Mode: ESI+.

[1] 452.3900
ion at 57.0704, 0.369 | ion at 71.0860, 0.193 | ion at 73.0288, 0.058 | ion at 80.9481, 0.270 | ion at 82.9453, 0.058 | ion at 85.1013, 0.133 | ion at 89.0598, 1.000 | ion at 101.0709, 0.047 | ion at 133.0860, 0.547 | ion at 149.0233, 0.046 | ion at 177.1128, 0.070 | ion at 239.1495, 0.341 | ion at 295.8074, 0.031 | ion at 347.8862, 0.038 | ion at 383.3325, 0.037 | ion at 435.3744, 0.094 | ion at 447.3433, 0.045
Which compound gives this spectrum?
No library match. No formula scored well. Small ions: 89.0598 C4H9O2+, 85.1013 C6H13+, 73.0288 C3H5O2+, 71.0860 C5H11+, 57.0704 C4H9+. Possible markers: 89.0598 (polyethylene glycol unit). tR 5.5 min.

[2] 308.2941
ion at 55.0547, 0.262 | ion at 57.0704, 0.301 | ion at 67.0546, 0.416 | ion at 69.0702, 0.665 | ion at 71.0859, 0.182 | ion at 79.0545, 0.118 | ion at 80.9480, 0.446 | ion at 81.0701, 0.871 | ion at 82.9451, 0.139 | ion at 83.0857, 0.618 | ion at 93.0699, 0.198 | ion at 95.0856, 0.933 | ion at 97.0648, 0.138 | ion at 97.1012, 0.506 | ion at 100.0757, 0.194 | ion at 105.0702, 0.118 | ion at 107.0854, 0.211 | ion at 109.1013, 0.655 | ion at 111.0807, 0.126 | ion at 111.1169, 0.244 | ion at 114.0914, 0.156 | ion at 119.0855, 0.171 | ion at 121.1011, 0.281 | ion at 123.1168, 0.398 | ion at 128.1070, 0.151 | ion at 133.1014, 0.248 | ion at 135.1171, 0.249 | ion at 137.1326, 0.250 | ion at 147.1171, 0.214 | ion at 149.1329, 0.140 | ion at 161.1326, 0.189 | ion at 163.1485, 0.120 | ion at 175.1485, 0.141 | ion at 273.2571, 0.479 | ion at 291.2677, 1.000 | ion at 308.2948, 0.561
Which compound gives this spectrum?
Ion C20H38NO+, likely [M+H]+ of C20H37NO; structure open. Estimated probability 0.75. tR 5.5 min.
Annotated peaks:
  308.2948 C20H38NO+ precursor
  291.2677 C20H35O+ (loss of NH3)
  273.2571 C20H33+ (loss of H2O + NH3)
  163.1485 C12H19+
  161.1326 C12H17+
  149.1329 C11H17+
  147.1171 C11H15+
  137.1326 C10H17+
  135.1171 C10H15+
  133.1014 C10H13+
  128.1070 C7H14NO+
  123.1168 C9H15+
  121.1011 C9H13+
  119.0855 C9H11+
  114.0914 C6H12NO+
  111.1169 C8H15+
  111.0807 C7H11O+
  109.1013 C8H13+
  107.0854 C8H11+
  105.0702 C8H9+
  100.0757 C5H10NO+
  97.1012 C7H13+
  97.0648 C6H9O+
  95.0856 C7H11+
  93.0699 C7H9+
  83.0857 C6H11+
  81.0701 C6H9+
  79.0545 C6H7+
  71.0859 C5H11+
  69.0702 C5H9+
  67.0546 C5H7+
  57.0704 C4H9+
  55.0547 C4H7+

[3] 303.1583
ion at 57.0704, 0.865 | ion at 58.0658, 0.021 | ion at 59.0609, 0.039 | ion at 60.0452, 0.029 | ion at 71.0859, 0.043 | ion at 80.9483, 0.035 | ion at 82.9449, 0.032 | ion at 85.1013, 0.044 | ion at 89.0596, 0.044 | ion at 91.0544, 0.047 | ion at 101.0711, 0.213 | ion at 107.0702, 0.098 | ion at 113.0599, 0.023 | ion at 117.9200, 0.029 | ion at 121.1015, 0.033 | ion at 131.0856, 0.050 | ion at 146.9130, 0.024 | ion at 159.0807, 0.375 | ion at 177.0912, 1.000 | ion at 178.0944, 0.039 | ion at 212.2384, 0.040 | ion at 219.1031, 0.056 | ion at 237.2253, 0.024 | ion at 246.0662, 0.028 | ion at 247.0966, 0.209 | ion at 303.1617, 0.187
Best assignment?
Best ion formula, uncertain: C18H23O4+. Estimated probability 0.63. tR 5.5 min.
Ranked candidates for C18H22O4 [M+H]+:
  terbucromil, CC(C)(C)c1cc(C(C)(C)C)c2oc(C(=O)O)cc(=O)c2c1 (29%)
  not listed (71%)
Annotated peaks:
  303.1617 C18H23O4+ precursor
  247.0966 C14H15O4+ (loss of C4H8)
  177.0912 C11H13O2+
  159.0807 C11H11O+
  131.0856 C10H11+
  107.0702 C4H11O3+
  91.0544 C7H7+
  85.1013 C6H13+
  71.0859 C5H11+
  57.0704 C4H9+

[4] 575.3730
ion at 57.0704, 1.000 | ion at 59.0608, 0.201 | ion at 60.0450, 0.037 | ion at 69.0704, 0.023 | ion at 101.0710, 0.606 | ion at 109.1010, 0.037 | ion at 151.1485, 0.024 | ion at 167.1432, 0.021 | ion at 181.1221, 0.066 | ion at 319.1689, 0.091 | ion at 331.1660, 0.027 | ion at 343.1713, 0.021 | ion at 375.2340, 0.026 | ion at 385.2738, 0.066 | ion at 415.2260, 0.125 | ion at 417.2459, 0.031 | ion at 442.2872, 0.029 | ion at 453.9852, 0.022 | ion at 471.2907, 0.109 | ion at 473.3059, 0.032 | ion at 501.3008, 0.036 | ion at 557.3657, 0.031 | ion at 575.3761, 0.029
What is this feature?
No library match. No formula scored well. Small ions: 101.0710 C4H9N2O+, 59.0608 C2H7N2+, 57.0704 C4H9+. tR 5.5 min.

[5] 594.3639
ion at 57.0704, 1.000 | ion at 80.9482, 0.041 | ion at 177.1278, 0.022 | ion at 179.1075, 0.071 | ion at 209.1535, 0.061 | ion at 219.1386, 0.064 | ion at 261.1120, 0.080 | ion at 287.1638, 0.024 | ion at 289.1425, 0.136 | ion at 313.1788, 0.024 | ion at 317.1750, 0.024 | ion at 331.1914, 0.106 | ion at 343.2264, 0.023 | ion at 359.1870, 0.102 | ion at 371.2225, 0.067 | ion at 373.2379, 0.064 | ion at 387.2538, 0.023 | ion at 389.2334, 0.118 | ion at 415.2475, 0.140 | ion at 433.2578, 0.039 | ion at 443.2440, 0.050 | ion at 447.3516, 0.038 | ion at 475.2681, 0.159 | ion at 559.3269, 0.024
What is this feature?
Ion C32H52NO9+, likely [M+NH4]+ of C32H48O9; structure open. A better scan would help confirm this. Estimated probability 0.90. tR 5.5 min.
Annotated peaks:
  475.2681 C27H39O7+
  415.2475 C25H35O5+
  389.2334 C23H33O5+
  373.2379 C23H33O4+
  371.2225 C23H31O4+
  359.1870 C21H27O5+
  331.1914 C20H27O4+
  289.1425 C17H21O4+
  261.1120 C15H17O4+
  219.1386 C14H19O2+
  209.1535 C13H21O2+
  179.1075 C11H15O2+
  57.0704 C4H9+

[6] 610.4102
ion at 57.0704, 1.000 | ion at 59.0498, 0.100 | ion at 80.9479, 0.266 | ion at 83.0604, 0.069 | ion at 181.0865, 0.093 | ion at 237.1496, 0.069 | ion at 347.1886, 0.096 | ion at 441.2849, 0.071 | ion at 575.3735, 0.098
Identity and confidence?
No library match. No formula scored well. Small ions: 83.0604 C4H7N2+, 59.0498 C3H7O+, 57.0704 C4H9+. tR 5.5 min.

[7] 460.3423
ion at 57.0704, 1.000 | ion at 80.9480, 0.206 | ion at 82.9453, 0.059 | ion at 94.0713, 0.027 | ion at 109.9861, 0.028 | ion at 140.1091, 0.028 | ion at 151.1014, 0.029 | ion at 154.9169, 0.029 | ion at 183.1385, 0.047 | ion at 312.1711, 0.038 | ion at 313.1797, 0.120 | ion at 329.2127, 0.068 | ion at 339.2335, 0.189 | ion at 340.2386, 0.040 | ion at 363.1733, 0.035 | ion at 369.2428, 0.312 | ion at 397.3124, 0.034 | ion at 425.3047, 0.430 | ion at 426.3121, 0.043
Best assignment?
Ion C28H46NO4+, likely [M+NH4]+ of C28H42O4; structure open. Estimated probability 0.86. tR 5.6 min.
Annotated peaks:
  425.3047 C28H41O3+ (loss of H2O + NH3)
  329.2127 C21H29O3+
  183.1385 C11H19O2+
  57.0704 C4H9+

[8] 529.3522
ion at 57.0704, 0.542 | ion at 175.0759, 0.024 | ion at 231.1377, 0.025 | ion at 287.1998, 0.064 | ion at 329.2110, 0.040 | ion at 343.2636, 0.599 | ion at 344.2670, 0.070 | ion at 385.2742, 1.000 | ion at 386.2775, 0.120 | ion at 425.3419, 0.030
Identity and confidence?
Ion C32H49O6+, likely [M+H]+ of C32H48O6; structure open. This ion alone may not settle the call. Estimated probability 0.89. tR 5.6 min.
Annotated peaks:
  385.2742 C25H37O3+
  343.2636 C23H35O2+
  329.2110 C21H29O3+
  287.1998 C19H27O2+
  57.0704 C4H9+

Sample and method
Source given for the study: environmental samples
Instrument: Q Exactive
Study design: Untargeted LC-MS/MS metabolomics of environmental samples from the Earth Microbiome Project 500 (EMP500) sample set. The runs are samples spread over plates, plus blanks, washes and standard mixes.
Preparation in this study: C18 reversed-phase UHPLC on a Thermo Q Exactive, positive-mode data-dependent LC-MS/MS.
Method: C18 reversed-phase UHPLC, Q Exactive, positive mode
Data set: EMP 500 Metabolomics
Repository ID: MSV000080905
